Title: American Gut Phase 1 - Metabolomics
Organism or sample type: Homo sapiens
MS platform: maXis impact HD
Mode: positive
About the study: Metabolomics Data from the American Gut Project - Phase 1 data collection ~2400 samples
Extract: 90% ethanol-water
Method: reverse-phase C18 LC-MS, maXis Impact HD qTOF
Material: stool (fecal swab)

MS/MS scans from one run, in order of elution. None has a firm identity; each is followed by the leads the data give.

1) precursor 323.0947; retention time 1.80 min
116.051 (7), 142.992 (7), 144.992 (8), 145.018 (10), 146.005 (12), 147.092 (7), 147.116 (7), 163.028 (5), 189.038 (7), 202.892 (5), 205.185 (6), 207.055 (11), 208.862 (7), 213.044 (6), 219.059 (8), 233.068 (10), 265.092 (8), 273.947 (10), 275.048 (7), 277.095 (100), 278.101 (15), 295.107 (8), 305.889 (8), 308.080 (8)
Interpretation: By mass alone: 147.116 C11H15+.

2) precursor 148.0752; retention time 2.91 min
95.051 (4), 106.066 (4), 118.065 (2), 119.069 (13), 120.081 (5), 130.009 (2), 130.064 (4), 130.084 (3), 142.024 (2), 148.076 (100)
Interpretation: C9H10NO+; most likely C9H9NO as [M+H]+. No structure assigned.

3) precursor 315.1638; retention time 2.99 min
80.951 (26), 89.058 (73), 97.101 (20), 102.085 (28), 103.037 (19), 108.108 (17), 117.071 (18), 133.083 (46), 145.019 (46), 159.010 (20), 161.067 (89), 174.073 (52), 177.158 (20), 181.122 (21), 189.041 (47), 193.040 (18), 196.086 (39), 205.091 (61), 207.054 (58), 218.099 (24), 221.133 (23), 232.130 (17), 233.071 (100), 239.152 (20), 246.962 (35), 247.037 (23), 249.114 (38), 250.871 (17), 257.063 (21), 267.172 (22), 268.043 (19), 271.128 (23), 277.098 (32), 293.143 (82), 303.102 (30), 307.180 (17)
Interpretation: By mass alone: 117.071 C9H9+, 97.101 C7H13+.

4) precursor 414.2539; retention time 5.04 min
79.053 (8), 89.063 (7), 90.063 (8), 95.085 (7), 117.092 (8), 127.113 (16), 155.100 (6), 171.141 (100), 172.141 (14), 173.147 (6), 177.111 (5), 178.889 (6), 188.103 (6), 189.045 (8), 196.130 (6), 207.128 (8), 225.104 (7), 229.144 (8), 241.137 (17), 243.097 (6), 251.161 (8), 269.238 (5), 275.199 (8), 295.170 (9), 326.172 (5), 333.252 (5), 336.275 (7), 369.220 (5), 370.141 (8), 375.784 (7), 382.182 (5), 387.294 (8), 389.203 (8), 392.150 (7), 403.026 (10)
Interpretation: By mass alone: 117.092 C6H13O2+, 95.085 C7H11+.

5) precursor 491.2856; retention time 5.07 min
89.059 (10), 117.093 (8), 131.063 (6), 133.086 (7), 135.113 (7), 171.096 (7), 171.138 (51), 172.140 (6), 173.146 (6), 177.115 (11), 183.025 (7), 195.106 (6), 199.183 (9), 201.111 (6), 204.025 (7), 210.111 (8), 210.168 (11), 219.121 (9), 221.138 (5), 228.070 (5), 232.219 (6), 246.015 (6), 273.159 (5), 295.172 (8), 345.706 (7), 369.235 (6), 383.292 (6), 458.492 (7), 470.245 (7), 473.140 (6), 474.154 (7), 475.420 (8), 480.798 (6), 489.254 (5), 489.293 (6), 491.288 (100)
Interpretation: By mass alone: 171.138 C10H19O2+, 133.086 C6H13O3+, 89.059 C4H9O2+. Often a marker: 89.059 (polyethylene glycol unit); isomers are possible.

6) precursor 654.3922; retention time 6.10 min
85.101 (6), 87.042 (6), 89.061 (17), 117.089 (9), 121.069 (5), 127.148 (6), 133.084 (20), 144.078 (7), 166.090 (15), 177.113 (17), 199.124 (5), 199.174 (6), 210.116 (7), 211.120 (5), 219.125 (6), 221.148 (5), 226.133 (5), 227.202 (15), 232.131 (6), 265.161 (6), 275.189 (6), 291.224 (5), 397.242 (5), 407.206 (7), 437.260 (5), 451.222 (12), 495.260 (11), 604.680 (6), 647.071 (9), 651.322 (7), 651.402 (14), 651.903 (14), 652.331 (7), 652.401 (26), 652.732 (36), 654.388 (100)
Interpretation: By mass alone: 127.148 C9H19+, 85.101 C6H13+.

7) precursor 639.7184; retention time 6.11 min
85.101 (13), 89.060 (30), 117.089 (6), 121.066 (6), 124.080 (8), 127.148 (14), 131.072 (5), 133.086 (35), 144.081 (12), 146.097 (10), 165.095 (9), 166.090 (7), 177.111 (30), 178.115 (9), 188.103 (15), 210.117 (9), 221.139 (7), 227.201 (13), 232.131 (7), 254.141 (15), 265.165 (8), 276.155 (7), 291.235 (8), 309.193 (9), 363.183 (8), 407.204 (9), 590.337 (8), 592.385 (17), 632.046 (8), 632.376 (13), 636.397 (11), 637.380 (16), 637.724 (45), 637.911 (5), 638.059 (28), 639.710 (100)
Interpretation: By mass alone: 146.097 C10H12N+, 144.081 C10H10N+, 133.086 C6H13O3+, 127.148 C9H19+, 89.060 C4H9O2+, 85.101 C6H13+. Often a marker: 133.086 (polyethylene glycol unit), 89.060 (polyethylene glycol unit); isomers are possible.

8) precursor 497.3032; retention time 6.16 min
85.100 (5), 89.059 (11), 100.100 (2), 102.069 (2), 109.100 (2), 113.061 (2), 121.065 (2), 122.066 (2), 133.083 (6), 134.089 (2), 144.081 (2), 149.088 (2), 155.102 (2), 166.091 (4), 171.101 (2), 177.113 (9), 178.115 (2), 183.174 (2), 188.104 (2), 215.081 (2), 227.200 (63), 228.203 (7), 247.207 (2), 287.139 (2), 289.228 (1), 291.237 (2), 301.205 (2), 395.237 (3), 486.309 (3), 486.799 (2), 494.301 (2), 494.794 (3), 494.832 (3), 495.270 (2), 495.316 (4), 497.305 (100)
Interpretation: By mass alone: 89.059 C4H9O2+, 85.100 C6H13+. Often a marker: 89.059 (polyethylene glycol unit); isomers are possible.
